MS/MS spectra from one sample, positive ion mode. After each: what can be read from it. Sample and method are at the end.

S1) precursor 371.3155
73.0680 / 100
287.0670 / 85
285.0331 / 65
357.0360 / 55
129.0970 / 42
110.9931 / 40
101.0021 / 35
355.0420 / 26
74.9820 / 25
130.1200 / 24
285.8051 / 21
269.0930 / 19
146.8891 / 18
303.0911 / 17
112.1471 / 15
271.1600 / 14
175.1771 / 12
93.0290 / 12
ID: Tentative composition C22H43O4+. Much of the strong signal is not assigned to this ion. tR 48 s.

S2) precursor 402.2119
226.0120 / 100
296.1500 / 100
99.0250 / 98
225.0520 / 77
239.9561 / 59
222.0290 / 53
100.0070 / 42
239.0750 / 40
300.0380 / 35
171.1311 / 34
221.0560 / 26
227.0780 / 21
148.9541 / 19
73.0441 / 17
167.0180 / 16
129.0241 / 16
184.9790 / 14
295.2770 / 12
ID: Likely siloxane background ion. This scan alone may not settle the call. Confidence 0.93. tR 47 s.

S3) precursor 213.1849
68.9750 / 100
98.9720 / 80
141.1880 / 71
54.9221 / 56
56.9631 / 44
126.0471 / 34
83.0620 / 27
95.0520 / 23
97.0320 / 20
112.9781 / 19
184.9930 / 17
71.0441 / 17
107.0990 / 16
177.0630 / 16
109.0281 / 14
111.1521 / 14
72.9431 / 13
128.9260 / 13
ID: Tentative composition C13H25O2+. Much of the strong signal is not assigned to this ion. tR 48 s.

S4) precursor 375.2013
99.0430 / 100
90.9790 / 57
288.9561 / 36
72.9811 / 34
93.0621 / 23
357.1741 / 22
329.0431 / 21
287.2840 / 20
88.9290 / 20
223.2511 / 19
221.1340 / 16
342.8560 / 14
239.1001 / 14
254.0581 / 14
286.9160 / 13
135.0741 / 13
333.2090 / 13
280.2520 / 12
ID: Tentative composition C18H31O8+. Much of the strong signal is not assigned to this ion. tR 46 s.

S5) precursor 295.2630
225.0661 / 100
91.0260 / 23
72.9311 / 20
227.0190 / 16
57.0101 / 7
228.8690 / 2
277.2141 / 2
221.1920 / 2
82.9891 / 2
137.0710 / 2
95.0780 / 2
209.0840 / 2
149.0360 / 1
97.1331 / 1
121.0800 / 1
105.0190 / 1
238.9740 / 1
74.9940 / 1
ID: Likely siloxane background ion. This scan alone may not settle the call. Confidence 0.93. tR 48 s.

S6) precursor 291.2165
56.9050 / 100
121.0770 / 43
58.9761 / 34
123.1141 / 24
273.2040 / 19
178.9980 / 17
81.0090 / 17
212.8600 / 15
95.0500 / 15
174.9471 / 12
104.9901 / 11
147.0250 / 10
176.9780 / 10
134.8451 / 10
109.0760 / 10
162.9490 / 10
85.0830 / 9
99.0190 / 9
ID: Losses from the precursor: H2O to 273.2040. tR 48 s.

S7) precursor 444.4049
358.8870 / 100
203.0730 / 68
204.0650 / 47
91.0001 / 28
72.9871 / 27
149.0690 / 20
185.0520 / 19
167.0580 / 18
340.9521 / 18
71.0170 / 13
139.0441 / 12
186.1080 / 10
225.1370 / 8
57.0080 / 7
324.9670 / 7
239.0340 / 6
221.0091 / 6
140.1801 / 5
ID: Tentative composition C26H54NO4+. This scan alone may not settle the call. Much of the strong signal is not assigned to this ion. tR 48 s.

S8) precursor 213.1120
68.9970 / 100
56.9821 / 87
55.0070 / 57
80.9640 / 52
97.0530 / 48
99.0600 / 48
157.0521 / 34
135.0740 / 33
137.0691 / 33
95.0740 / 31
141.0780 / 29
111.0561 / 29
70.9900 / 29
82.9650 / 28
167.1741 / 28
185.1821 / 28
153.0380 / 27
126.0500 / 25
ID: Tentative composition C11H17O4+. Much of the strong signal is not assigned to this ion. tR 47 s.

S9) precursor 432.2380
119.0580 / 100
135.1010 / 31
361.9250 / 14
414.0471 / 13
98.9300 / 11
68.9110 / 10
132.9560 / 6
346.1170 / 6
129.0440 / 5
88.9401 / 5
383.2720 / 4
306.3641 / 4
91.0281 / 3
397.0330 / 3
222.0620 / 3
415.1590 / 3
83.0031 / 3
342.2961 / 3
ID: No confident match or formula. tR 48 s.

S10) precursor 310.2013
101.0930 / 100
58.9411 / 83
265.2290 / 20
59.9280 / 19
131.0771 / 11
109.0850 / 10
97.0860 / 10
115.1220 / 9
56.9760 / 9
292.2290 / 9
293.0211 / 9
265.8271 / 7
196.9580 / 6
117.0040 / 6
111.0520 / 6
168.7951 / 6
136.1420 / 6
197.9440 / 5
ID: Tentative composition C17H28NO4+. Much of the strong signal is not assigned to this ion. tR 48 s.

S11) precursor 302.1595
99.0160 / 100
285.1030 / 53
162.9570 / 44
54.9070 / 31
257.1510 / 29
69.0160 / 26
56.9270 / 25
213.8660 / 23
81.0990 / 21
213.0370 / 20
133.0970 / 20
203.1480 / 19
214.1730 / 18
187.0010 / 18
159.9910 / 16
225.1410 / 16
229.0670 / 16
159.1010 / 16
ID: Ion formula C14H24NO6+; adduct and structure open. This scan alone may not settle the call. Much of the strong signal is not assigned to this ion. tR 47 s.

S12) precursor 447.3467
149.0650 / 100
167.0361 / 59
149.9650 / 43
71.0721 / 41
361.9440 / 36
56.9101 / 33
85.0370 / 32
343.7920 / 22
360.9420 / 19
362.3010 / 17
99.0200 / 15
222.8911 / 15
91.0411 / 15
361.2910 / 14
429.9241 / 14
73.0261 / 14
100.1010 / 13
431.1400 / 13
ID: Tentative composition C28H47O4+. Much of the strong signal is not assigned to this ion. tR 47 s.

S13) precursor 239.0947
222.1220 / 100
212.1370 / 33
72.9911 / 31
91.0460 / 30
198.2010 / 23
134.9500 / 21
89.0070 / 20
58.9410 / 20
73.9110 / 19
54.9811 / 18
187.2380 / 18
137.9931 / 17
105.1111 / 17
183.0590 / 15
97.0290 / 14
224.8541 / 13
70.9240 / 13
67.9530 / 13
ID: No annotation. tR 47 s.

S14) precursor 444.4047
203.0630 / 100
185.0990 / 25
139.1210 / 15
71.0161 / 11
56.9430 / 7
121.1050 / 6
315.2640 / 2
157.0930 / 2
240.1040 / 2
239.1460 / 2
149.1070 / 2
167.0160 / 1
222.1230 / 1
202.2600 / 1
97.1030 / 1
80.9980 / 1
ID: Tentative composition C26H54NO4+. This scan alone may not settle the call. Much of the strong signal is not assigned to this ion. tR 47 s.

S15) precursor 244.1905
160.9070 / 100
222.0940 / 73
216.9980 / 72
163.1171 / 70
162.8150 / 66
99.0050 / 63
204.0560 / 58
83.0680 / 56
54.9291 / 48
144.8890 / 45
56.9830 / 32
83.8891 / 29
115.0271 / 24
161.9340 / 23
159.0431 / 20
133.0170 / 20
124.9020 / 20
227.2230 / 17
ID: Tentative composition C13H26NO3+. Much of the strong signal is not assigned to this ion. tR 48 s.

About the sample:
Organism or sample type: Homo sapiens
MS platform: Orbitrap Eclipse
Sample: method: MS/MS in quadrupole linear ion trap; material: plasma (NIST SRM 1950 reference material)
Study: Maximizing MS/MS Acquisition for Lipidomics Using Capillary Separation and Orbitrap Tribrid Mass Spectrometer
Tags: lipidomics, nanoLC, tribrid instrument
